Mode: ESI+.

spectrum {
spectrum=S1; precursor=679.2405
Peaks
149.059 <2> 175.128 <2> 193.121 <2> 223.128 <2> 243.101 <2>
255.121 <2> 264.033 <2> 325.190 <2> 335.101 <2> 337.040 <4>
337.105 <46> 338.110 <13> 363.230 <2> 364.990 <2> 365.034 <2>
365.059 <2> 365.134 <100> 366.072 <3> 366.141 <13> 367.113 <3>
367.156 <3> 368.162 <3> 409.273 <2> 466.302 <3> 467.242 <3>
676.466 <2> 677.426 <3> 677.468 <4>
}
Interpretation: Formula candidates: C29H43O18+ 0.51. Top candidate: [M+H]+ of C29H42O18. Eluted at 7.5 min.

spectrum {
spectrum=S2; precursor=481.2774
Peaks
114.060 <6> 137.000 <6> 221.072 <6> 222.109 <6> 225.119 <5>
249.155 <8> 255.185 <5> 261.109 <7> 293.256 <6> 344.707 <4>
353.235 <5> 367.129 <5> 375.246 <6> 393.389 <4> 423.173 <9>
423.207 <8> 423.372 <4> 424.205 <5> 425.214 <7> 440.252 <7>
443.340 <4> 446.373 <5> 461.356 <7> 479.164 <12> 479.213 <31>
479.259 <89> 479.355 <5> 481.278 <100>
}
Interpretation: Tentative composition C24H42NaO8+. Another ion of the same compound would help confirm this. Eluted at 7.5 min.

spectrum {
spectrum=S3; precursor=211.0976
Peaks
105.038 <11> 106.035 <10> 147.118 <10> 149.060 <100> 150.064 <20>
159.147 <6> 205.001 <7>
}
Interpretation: [M+H]+ of C11H14O4, probably 2-(2-Hydroxyethoxy)ethyl benzoate, O=C(OCCOCCO)c1ccccc1. Likely class: Benzene and substituted derivatives. This scan alone may not settle the call. Estimated probability 0.75. Eluted at 7.6 min.
Structure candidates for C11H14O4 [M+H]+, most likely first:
- 2-(2-Hydroxyethoxy)ethyl benzoate, O=C(OCCOCCO)c1ccccc1 0.75
- none of these 0.25
Assigned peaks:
- 149.060 = C9H9O2+ (*CCOC(=O)c1ccccc1)

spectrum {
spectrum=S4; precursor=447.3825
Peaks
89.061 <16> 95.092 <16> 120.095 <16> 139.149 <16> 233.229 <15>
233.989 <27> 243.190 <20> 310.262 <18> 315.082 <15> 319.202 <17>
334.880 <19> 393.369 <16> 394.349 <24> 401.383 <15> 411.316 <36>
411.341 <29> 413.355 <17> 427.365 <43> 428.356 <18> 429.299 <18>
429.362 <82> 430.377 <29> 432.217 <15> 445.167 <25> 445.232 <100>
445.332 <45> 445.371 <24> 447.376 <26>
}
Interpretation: Tentative composition C29H51O3+. This scan alone may not settle the call. Some main peaks are unassigned, so the spectrum may be mixed. Eluted at 7.6 min.

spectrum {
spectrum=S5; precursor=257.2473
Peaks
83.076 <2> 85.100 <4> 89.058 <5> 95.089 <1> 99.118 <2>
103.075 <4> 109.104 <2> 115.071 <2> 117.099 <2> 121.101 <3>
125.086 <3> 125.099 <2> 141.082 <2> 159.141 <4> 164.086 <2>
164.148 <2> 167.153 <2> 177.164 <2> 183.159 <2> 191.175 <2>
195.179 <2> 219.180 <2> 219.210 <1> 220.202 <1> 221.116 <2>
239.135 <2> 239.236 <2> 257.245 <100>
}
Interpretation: Ion formula C16H33O2+; adduct and structure open. Eluted at 7.6 min.

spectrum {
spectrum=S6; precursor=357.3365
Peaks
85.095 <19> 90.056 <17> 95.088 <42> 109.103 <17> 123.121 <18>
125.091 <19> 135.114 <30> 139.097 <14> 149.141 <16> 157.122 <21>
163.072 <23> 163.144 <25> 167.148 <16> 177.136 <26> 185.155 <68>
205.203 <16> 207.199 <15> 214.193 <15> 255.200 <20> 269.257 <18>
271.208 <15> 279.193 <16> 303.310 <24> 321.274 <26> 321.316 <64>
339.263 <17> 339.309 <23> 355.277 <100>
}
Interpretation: Tentative composition C22H45O3+. This scan alone may not settle the call. Some main peaks are unassigned, so the spectrum may be mixed. Eluted at 7.6 min.

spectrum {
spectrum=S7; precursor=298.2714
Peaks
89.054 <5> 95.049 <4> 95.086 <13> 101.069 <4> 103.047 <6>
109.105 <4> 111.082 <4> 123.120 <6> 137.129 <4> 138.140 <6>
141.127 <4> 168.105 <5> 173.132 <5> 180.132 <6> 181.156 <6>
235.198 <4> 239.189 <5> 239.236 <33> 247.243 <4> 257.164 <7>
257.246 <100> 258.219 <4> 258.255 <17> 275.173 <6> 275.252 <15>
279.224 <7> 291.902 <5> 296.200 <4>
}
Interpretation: Tentative composition C18H36NO2+. Estimated probability 0.69. Eluted at 7.6 min.
Assigned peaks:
- 95.049 = C6H7O+
- 95.086 = C7H11+
- 111.082 = C7H11O+ (loss of C11H25NO)
- 141.127 = C9H17O+ (loss of C9H19NO)
- 239.236 = C16H31O+ (loss of C2H5NO)
- 257.246 = C16H33O2+ (loss of C2H3N)

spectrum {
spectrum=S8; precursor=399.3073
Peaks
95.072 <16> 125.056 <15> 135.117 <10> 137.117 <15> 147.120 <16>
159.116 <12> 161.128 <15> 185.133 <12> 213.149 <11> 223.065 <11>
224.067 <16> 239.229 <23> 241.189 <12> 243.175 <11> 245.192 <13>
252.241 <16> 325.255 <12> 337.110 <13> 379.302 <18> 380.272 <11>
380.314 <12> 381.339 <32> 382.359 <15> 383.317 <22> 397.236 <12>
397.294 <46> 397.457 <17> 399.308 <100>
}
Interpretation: Tentative composition C23H43O5+. This scan alone may not settle the call. Eluted at 7.6 min.

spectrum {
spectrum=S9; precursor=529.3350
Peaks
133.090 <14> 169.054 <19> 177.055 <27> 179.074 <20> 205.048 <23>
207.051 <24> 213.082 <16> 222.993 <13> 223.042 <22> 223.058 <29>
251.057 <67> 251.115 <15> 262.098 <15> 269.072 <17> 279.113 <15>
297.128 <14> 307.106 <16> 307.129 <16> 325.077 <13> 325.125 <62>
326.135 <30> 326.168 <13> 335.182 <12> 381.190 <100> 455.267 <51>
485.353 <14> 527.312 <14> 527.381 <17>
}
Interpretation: Tentative composition C28H49O9+. This scan alone may not settle the call. Some main peaks are unassigned, so the spectrum may be mixed. Eluted at 7.6 min.

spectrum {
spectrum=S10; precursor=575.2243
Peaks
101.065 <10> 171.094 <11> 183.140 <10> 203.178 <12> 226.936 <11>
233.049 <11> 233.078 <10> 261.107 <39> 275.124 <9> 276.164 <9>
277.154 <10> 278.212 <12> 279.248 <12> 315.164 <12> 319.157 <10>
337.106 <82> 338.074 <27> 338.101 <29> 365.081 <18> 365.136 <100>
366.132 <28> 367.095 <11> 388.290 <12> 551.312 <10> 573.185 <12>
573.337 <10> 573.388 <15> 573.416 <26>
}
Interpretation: Ion C31H36NaO9+, likely [M+Na]+ of C31H36O9; structure open. This scan alone may not settle the call. Estimated probability 0.73. Eluted at 7.7 min.
Assigned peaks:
- 261.107 = C13H18NaO4+
- 275.124 = C14H20NaO4+
- 277.154 = C18H22NaO+
- 315.164 = C12H27O9+
- 319.157 = C18H23O5+
- 365.081 = C15H18NaO9+
- 367.095 = C22H16NaO4+

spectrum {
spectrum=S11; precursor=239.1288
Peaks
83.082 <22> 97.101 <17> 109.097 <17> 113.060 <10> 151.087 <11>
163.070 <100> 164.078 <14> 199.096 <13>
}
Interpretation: Ion formula C13H19O4+; adduct and structure open. This scan alone may not settle the call. Some main peaks are unassigned, so the spectrum may be mixed. Eluted at 7.7 min.

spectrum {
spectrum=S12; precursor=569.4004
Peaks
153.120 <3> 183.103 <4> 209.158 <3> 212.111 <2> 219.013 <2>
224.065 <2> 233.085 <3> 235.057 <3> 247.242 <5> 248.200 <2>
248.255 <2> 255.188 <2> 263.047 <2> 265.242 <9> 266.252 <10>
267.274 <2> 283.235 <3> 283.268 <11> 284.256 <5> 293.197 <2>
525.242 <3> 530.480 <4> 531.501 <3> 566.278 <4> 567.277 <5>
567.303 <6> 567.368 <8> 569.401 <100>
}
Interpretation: Ion formula C30H58NaO8+; adduct and structure open. Another ion of the same compound would help confirm this. Eluted at 7.7 min.

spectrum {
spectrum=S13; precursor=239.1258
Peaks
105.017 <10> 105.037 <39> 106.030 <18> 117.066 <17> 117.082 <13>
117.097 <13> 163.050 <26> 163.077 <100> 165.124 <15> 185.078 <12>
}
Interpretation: Ion formula C13H19O4+; adduct and structure open. This scan alone may not settle the call. Some main peaks are unassigned, so the spectrum may be mixed. Eluted at 7.9 min.

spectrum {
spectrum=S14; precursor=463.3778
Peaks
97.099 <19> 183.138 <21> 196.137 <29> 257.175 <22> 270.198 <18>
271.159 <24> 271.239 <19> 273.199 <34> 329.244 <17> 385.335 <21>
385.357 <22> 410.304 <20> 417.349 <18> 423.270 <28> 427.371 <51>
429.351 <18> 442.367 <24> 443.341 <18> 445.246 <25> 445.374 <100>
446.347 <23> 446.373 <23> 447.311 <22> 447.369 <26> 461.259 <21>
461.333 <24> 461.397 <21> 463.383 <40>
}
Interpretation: Tentative composition C29H51O4+. This scan alone may not settle the call. Some main peaks are unassigned, so the spectrum may be mixed. Eluted at 7.9 min.

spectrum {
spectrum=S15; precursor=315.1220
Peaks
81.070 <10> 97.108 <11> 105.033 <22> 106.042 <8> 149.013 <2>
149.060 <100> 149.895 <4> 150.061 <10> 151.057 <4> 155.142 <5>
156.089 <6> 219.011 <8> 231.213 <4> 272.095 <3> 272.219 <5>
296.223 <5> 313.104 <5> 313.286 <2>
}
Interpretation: [M+H]+ of C18H18O5, probably Diethylene glycol dibenzoate, O=C(OCCOCCOC(=O)c1ccccc1)c1ccccc1. Estimated probability 0.81. Eluted at 7.9 min.
Structure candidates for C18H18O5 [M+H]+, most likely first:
- Diethylene glycol dibenzoate, O=C(OCCOCCOC(=O)c1ccccc1)c1ccccc1 0.81
- none of these 0.19
Assigned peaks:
- 81.070 = C6H9+
- 105.033 = C7H5O+ benzoyl
- 149.060 = C9H9O2+ (*CCOC(=O)c1ccccc1)

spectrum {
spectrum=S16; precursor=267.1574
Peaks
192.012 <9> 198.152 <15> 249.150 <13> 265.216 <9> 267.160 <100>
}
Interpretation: Ion formula C13H24NaO4+; adduct and structure open. This scan alone may not settle the call. Eluted at 7.9 min.

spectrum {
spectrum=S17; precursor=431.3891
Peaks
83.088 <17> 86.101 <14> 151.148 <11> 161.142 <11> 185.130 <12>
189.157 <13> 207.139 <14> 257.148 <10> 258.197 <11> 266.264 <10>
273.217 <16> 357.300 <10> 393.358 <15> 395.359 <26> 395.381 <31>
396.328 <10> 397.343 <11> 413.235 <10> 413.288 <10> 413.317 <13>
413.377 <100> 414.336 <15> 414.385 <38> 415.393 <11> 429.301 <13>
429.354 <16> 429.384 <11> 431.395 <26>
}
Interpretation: Tentative composition C29H51O2+. Eluted at 7.9 min.

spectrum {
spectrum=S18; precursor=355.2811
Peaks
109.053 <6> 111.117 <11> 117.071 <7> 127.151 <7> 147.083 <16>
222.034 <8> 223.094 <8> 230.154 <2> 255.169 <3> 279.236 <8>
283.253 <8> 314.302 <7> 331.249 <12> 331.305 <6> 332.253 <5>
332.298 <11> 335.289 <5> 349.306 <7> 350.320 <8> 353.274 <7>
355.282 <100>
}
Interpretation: Tentative composition C21H39O4+. This scan alone may not settle the call. Eluted at 7.9 min.

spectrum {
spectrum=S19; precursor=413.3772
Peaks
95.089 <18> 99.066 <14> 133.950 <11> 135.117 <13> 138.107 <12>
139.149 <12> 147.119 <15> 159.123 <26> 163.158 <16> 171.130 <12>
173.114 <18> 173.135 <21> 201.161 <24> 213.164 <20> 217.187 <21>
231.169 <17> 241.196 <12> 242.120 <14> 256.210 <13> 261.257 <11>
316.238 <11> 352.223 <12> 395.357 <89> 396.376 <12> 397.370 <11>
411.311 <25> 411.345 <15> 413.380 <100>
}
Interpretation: Ion formula C29H49O+; adduct and structure open. This scan alone may not settle the call. Some main peaks are unassigned, so the spectrum may be mixed. Eluted at 7.9 min.

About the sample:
Source: Homo sapiens
Acquired on: maXis
Study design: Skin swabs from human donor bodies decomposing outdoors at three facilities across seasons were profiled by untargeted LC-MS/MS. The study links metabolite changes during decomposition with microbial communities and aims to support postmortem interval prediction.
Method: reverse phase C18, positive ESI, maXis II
Treatment: decomposition of donor body outdoors
Clinical group: deceased
Extract: 80% methanol
Material: skin swab
Project: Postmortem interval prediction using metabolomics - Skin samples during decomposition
